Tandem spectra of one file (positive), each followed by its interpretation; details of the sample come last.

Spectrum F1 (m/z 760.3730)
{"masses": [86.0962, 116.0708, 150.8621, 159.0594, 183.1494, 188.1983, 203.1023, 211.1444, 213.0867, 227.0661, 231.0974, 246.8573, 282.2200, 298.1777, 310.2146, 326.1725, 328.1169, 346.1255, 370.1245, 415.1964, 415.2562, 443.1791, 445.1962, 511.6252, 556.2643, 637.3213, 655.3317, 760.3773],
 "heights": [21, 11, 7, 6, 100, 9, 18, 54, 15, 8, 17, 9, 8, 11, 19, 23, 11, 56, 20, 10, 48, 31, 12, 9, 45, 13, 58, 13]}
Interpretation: Small ions: 116.0708 C5H10NO2+, 86.0962 C5H12N+. It comes off at 190 s.

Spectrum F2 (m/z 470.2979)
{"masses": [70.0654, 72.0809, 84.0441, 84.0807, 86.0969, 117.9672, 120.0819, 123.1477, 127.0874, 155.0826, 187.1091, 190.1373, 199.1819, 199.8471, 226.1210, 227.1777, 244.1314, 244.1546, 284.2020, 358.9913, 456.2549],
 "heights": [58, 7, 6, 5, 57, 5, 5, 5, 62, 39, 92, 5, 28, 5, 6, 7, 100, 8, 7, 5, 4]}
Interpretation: Tentatively cyclo(L-Leu-L-4-Hyp), CC(C)CC1NC(=O)C2CC(O)CN2C1=O or a related isomer (C11H18N2O3, [2M+NH4]+). Another ion of the same compound would help confirm this. It comes off at 190 s.
Peak assignments: 70.0654 C4H8N+; 72.0809 C4H10N+; 84.0441 C4H6NO+; 84.0807 C5H10N+; 86.0969 C5H12N+; 127.0874 C6H11N2O+; 244.1314 C13H16N4O+•

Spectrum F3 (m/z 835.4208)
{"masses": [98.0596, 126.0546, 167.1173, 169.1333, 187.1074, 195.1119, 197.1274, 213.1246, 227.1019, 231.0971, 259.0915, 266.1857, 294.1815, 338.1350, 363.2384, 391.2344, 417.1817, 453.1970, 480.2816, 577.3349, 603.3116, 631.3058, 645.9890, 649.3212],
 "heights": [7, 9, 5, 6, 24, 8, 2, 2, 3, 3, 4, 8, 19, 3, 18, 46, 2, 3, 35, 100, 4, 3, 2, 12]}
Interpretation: Small ions: 169.1333 C9H17N2O+, 126.0546 C6H8NO2+, 98.0596 C5H8NO+. It comes off at 188 s.

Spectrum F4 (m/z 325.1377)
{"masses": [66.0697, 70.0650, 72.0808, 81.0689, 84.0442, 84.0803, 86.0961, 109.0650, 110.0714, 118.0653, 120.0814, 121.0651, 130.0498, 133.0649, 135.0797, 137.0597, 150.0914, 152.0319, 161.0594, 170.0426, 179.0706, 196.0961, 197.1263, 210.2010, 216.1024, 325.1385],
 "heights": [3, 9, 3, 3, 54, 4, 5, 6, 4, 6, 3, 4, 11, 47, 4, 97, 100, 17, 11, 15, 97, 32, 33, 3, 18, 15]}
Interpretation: C15H21N2O6+; most likely C15H20N2O6 as [M+H]+. No structure assigned. It comes off at 189 s.
Peak assignments: 70.0650 C4H8N+; 84.0442 C4H6NO+; 84.0803 C5H10N+; 86.0961 C5H12N+; 109.0650 C7H9O+; 118.0653 C8H8N+; 121.0651 C8H9O+; 130.0498 C5H8NO3+; 133.0649 C9H9O+; 137.0597 C8H9O2+; 150.0914 C9H12NO+; 161.0594 C10H9O2+; 179.0706 C10H11O3+; 196.0961 C10H14NO3+; 216.1024 C13H14NO2+; 325.1385 precursor

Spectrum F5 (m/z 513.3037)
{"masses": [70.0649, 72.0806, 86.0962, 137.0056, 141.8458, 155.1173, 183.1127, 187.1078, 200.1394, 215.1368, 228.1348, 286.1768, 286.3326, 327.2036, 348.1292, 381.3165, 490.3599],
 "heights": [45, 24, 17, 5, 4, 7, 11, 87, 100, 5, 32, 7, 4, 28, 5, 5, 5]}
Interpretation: C23H41N6O7+; most likely C23H40N6O7 as [M+H]+. No structure assigned. It comes off at 199 s.
Peak assignments: 70.0649 C4H8N+; 72.0806 C4H10N+; 86.0962 C5H12N+; 155.1173 C8H15N2O+; 183.1127 C9H15N2O2+; 187.1078 C8H15N2O3+; 200.1394 C9H18N3O2+; 228.1348 C10H18N3O3+; 286.1768 C13H24N3O4+
Chance of each structure for C23H40N6O7 [M+H]+: 0.10 CC(NC(=O)C1CCCN1C(=O)C(NC(=O)C(NC(=O)C(N)CCC(N)=O)C(C)C)C(C)C)C(=O)O (in silico); 0.90 none of these

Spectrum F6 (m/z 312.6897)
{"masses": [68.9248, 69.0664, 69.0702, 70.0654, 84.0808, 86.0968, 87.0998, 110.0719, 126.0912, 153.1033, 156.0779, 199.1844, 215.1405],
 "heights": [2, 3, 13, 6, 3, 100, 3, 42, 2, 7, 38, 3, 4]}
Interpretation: Small ions: 86.0968 C5H12N+, 70.0654 C4H8N+, 69.0702 C5H9+. It comes off at 194 s.

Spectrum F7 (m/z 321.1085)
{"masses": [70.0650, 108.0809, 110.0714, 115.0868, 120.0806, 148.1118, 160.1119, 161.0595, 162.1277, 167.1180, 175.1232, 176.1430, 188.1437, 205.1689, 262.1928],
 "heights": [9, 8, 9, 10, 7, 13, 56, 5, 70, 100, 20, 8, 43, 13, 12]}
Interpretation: Ion formula C15H17N2O6+; adduct and structure open. Another ion of the same compound would help confirm this. It comes off at 188 s.

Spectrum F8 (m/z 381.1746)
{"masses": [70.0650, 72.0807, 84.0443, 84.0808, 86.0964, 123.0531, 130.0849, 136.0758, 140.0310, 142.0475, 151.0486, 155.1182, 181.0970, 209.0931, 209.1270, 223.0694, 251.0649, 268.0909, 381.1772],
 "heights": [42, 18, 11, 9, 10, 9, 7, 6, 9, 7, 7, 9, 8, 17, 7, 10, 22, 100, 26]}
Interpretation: Small ions: 155.1182 C8H15N2O+, 136.0758 C8H10NO+, 86.0964 C5H12N+, 84.0808 C5H10N+, 84.0443 C4H6NO+, 72.0807 C4H10N+, 70.0650 C4H8N+. It comes off at 189 s.

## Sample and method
Species: Amycolatopsis japonicum
Instrument: Orbitrap ID-X
Preparation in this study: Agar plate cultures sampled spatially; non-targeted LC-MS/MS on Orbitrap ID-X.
Setting: agar plate
Study: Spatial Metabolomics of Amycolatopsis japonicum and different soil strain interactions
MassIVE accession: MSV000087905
